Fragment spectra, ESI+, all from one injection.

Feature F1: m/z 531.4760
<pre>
419.352 | 10000 C27H47O3+
475.416 | 8979 C31H55O3+
149.061 | 7490 C9H9O2+
107.051 | 4036
167.070 | 3923 C9H11O3+
531.475 | 3770 C35H63O3+ (precursor)
163.112 | 2170 C11H15O+
195.035 | 1448
205.121 | 1155
85.116 | 966
419.379 | 766
237.082 | 691
475.445 | 652
195.050 | 522
</pre>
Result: Likely Irganox 1076, CCCCCCCCCCCCCCCCCCOC(=O)CCc1cc(C(C)(C)C)c(O)c(C(C)(C)C)c1 or a close isomer (C35H62O3, [M+H]+). Class: Fatty Acyls. (p = 0.76). RT 495 s.
Possible structures for C35H62O3 [M+H]+ (probability): 0.76 Irganox 1076, CCCCCCCCCCCCCCCCCCOC(=O)CCc1cc(C(C)(C)C)c(O)c(C(C)(C)C)c1; 0.24 none of these

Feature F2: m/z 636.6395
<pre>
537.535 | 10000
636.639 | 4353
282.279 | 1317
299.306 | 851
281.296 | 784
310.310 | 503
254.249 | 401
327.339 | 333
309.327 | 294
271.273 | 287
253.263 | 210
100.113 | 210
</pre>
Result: Candidate ion formulas, none certain: C40H82N3O2+, score 0.33. RT 437 s.

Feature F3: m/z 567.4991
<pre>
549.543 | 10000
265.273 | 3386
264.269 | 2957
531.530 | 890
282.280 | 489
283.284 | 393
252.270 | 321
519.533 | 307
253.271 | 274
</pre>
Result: Composition C35H67O5+; not identified further. This ion alone may not settle the call. Much of the strong signal is not assigned to this ion. RT 449 s.

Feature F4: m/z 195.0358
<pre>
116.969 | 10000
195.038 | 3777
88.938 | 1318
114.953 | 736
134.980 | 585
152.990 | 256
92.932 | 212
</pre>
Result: Reads as inorganic or metal-containing ion. (p = 0.80). RT 429 s.

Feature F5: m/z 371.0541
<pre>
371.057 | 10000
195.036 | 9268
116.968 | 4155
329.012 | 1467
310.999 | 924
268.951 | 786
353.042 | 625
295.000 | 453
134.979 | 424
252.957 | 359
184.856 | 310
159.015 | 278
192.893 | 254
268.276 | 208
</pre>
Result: Reads as metal adduct ion. (p = 0.78). RT 488 s.

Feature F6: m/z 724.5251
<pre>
724.529 | 10000 C41H75NO7P+ (precursor)
361.274 | 5591 C23H37O3+
364.261 | 3027 C18H39NO4P+
583.508 | 1954 C39H67O3+
484.281 | 562 C25H43NO6P+
279.269 | 273 C19H35O+
203.180 | 263 C15H23+
266.285 | 262 C18H36N+
706.514 | 255 C41H73NO6P+
269.228 | 201
438.298 | 122
</pre>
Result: A weak lead: PE O-36:5, C41H74NO7P, [M+H]+. (p = 0.59). RT 406 s.

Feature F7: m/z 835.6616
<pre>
835.664 | 10000 C47H93N2NaO6P+ (precursor)
776.593 | 2463 C44H84NNaO6P+
652.600 | 1339
641.510 | 497
217.018 | 88
832.987 | 86
</pre>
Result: Probably SM 42:2;O2, C47H93N2O6P, as [M+Na]+. (p = 0.82). RT 472 s.

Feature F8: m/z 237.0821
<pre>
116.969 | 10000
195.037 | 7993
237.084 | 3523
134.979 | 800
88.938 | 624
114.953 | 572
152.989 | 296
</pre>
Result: Probably not a sample metabolite as such: calcium adduct ion, CaC8H21O3S+. (p = 0.93). RT 460 s.

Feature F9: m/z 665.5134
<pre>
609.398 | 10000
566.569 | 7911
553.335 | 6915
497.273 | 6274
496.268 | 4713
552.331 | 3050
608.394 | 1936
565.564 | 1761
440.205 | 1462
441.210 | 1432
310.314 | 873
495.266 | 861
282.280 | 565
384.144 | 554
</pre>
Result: Composition C41H70NaO5+; not identified further. This ion alone may not settle the call. RT 463 s.

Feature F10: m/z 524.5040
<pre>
506.493 | 10000 C33H64NO2+
250.252 | 6699 C17H32N+
524.502 | 1364 C33H66NO3+ (precursor)
264.269 | 1296 C18H34N+
236.239 | 951 C16H30N+
488.483 | 938 C33H62NO+
268.264 | 848 C17H34NO+
238.252 | 660 C16H32N+
254.253 | 247
476.484 | 205
</pre>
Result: A weak lead: Cer 33:1;O2, C33H65NO3, [M+H]+. (p = 0.52). RT 396 s.

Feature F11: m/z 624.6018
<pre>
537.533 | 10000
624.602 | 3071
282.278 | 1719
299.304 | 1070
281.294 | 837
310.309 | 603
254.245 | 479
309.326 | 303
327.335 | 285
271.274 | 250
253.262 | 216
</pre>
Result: Candidate ion formulas, none certain: C38H78N3O3+, score 0.54. If right, neutral C38H77N3O3, [M+H]+. If C38H78N3O3+: peaks explained: 537.533 C34H69N2O2+, 310.309 C20H40NO+, 282.278 C18H36NO+, 281.294 C18H37N2+. RT 433 s.

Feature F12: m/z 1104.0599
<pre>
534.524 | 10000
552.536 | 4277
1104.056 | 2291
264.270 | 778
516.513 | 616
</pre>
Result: Ion formula probably C70H139N2O6+. Much of the strong signal is not assigned to this ion. RT 436 s.

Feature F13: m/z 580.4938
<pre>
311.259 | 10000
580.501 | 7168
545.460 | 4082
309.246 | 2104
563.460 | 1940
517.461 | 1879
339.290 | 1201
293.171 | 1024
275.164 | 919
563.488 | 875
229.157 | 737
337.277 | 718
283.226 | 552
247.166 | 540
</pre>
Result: Losses from the precursor: H2O + NH3 to 545.460. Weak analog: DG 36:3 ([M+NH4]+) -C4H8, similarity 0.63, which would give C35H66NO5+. RT 411 s.

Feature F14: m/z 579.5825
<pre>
579.580 | 10000 C37H75N2O2+ (precursor)
310.310 | 2927 C20H40NO+
296.295 | 2505 C19H38NO+
309.326 | 1036 C20H41N2+
295.311 | 1007 C19H39N2+
313.321 | 930 C19H41N2O+
327.337 | 910 C20H43N2O+
282.282 | 212 C18H36NO+
561.574 | 155 C37H73N2O+
324.331 | 99
577.753 | 67
323.339 | 64
</pre>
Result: Likely N-[2-(heptadecanoylamino)ethyl]octadecanamide, CCCCCCCCCCCCCCCCCC(=O)NCCNC(=O)CCCCCCCCCCCCCCCC or a close isomer (C37H74N2O2, [M+H]+). Class: Fatty Acyls. (p = 0.74). RT 478 s.
Possible structures for C37H74N2O2 [M+H]+ (probability): 0.74 N-[2-(heptadecanoylamino)ethyl]octadecanamide, CCCCCCCCCCCCCCCCCC(=O)NCCNC(=O)CCCCCCCCCCCCCCCC; 0.26 none of these

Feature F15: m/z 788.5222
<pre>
788.520 | 10000 C43H76NNaO8P+ (precursor)
647.498 | 2100
603.533 | 1237
745.474 | 1157 C41H71NaO8P+
184.073 | 719
625.518 | 370
164.008 | 183 C2H8NNaO4P+
339.290 | 122 C21H39O3+
665.509 | 99
185.077 | 93
785.993 | 89
186.078 | 80
463.221 | 58
746.565 | 52
</pre>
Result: Ion formula probably C43H76NNaO8P+. (p = 0.66). RT 395 s.

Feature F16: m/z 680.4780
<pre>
663.452 | 10000 C42H64O4P+
607.390 | 4873 C38H56O4P+
551.328 | 3438 C34H48O4P+
495.266 | 2642 C30H40O4P+
680.479 | 1157 C42H67NO4P+ (precursor)
439.204 | 794 C26H32O4P+
383.141 | 233
</pre>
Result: Tentatively Tris(2,4-di-tert-butylphenyl)phosphate, CC(C)(C)c1ccc(OP(=O)(Oc2ccc(C(C)(C)C)cc2C(C)(C)C)Oc2ccc(C(C)(C)C)cc2C(C)(C)C)c(C(C)(C)C)c1 (C42H63O4P, [M+NH4]+). Class: Organic phosphoric acids and derivatives. (p = 0.65). RT 457 s.
Possible structures for C42H63O4P [M+NH4]+ (probability): 0.65 Tris(2,4-di-tert-butylphenyl)phosphate, CC(C)(C)c1ccc(OP(=O)(Oc2ccc(C(C)(C)C)cc2C(C)(C)C)Oc2ccc(C(C)(C)C)cc2C(C)(C)C)c(C(C)(C)C)c1; 0.04 tris(3,5-ditert-butylphenyl) phosphate, CC(C)(C)c1cc(OP(=O)(Oc2cc(C(C)(C)C)cc(C(C)(C)C)c2)Oc2cc(C(C)(C)C)cc(C(C)(C)C)c2)cc(C(C)(C)C)c1; 0.31 none of these

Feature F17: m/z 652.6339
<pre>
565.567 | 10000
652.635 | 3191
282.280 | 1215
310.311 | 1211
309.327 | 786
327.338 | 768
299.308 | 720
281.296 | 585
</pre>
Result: Candidate ion formulas, none certain: C40H82N3O3+, score 0.09. RT 468 s.

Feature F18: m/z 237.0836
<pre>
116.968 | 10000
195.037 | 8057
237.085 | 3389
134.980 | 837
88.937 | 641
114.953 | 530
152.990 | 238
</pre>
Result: Probably not a sample metabolite as such: calcium adduct ion, CaC8H21O3S+. (p = 0.93). RT 480 s.

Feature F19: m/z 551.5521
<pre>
551.550 | 10000 C35H71N2O2+ (precursor)
282.281 | 2600 C18H36NO+
296.297 | 1533 C19H38NO+
310.312 | 1246 C20H40NO+
299.305 | 848 C18H39N2O+
313.319 | 841
268.264 | 828 C17H34NO+
295.313 | 685 C19H39N2+
281.301 | 565
267.283 | 401
383.150 | 360
549.789 | 287
285.287 | 259
327.338 | 249 C20H43N2O+
</pre>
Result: [M+H]+ of C35H70N2O2; a weak lead is N-[2-(hexadecanoylamino)ethyl]heptadecanamide, CCCCCCCCCCCCCCCCC(=O)NCCNC(=O)CCCCCCCCCCCCCCC or something close to it. (p = 0.55). RT 473 s.
Possible structures for C35H70N2O2 [M+H]+ (probability): 0.55 N-[2-(hexadecanoylamino)ethyl]heptadecanamide, CCCCCCCCCCCCCCCCC(=O)NCCNC(=O)CCCCCCCCCCCCCCC; 0.08 N-[3-(hexadecanoylamino)propyl]hexadecanamide, CCCCCCCCCCCCCCCC(=O)NCCCNC(=O)CCCCCCCCCCCCCCC; 0.37 none of these

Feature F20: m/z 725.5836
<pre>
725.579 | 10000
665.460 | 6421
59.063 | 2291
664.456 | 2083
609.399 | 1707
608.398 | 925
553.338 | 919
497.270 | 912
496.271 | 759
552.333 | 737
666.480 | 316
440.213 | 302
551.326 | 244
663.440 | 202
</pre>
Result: Ion formula probably C45H77N2O5+. This ion alone may not settle the call. RT 459 s.

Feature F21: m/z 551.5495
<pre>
551.552 | 10000 C35H71N2O2+ (precursor)
296.295 | 1930 C19H38NO+
282.279 | 1805 C18H36NO+
310.310 | 1696 C20H40NO+
268.263 | 1366 C17H34NO+
313.320 | 693 C19H41N2O+
281.296 | 641 C18H37N2+
285.291 | 558 C17H37N2O+
295.312 | 556 C19H39N2+
299.306 | 529 C18H39N2O+
327.337 | 524 C20H43N2O+
309.326 | 515 C20H41N2+
267.279 | 460 C17H35N2+
533.540 | 105 C35H69N2O+
</pre>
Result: [M+H]+ of C35H70N2O2; a weak lead is N-[2-(hexadecanoylamino)ethyl]heptadecanamide, CCCCCCCCCCCCCCCCC(=O)NCCNC(=O)CCCCCCCCCCCCCCC or something close to it. Class: Fatty Acyls. (p = 0.57). RT 444 s.
Possible structures for C35H70N2O2 [M+H]+ (probability): 0.57 N-[2-(hexadecanoylamino)ethyl]heptadecanamide, CCCCCCCCCCCCCCCCC(=O)NCCNC(=O)CCCCCCCCCCCCCCC; 0.08 N-[3-(hexadecanoylamino)propyl]hexadecanamide, CCCCCCCCCCCCCCCC(=O)NCCCNC(=O)CCCCCCCCCCCCCCC; 0.35 none of these

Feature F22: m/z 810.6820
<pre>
792.670 | 10000 C48H90NO7+
630.617 | 4863 C42H80NO2+
264.269 | 2496 C18H34N+
612.606 | 1399
751.577 | 825
648.628 | 688 C42H82NO3+
751.535 | 484
184.073 | 403
627.588 | 335
282.280 | 297
627.531 | 267
614.618 | 245
600.609 | 232
</pre>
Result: A weak lead: HexCer 42:2;O2, C48H91NO8, [M+H]+. (p = 0.55). RT 479 s.

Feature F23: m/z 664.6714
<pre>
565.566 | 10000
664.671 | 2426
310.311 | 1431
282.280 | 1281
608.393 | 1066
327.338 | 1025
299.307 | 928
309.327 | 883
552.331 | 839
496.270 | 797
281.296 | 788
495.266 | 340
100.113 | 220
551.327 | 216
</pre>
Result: Candidate ion formulas, none certain: C42H86N3O2+, score 0.12. RT 466 s.

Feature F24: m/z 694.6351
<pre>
694.631 | 10000 C43H84NO5+ (precursor)
579.535 | 7748 C37H71O4+
100.113 | 5476 C6H14N+
634.479 | 590
83.087 | 367
321.212 | 224
577.574 | 218
322.214 | 174
</pre>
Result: Ion formula probably C43H84NO5+. (p = 0.70). RT 481 s.

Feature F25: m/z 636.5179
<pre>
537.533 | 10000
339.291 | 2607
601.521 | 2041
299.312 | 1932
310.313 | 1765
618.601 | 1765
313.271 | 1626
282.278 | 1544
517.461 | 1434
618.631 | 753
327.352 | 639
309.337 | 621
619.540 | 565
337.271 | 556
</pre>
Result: Ion formula probably C38H70NO6+. RT 488 s.

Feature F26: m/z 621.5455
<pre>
621.545 | 10000 C39H73O5+ (precursor)
339.289 | 8057 C21H39O3+
603.535 | 6152 C39H71O4+
603.585 | 3472
265.255 | 1120
264.269 | 585
236.238 | 528
529.494 | 484
585.579 | 371
237.240 | 330
247.241 | 291
135.118 | 164
</pre>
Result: Ion formula probably C39H73O5+. RT 485 s.

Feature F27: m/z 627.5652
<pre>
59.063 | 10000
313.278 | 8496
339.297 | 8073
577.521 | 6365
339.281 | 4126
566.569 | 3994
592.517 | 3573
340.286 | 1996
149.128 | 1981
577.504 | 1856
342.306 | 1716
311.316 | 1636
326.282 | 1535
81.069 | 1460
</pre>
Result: Composition C37H75N2O5+; not identified further. This ion alone may not settle the call. RT 478 s.

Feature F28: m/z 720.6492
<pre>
720.649 | 10000 C45H86NO5+ (precursor)
100.113 | 5356 C6H14N+
660.494 | 783
579.537 | 564 C37H71O4+
321.211 | 442
322.215 | 410
83.087 | 348 C6H11+
184.074 | 148
55.057 | 132
</pre>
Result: Ion formula probably C45H86NO5+. (p = 0.78). RT 486 s.
Possible structures for C45H85NO5 [M+H]+ (probability): 0.25 CCCCCCCCC=CCCCCCCCC(=O)OCC(COCCN(CC)CC)OC(=O)CCCCCCCC=CCCCCCCCC; 0.75 none of these

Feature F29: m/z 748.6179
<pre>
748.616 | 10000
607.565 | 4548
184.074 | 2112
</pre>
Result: Candidate ion formulas, none certain: C42H87NO7P+, score 0.40. RT 476 s.

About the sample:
Organism: Homo sapiens
Strain: Huh-7
Method: positive mode QTOF
Material: cultured liver cells
Study: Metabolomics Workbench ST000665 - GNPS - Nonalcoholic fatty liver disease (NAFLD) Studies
Tags: Metabolomics Workbench, ST000665, MS analysis
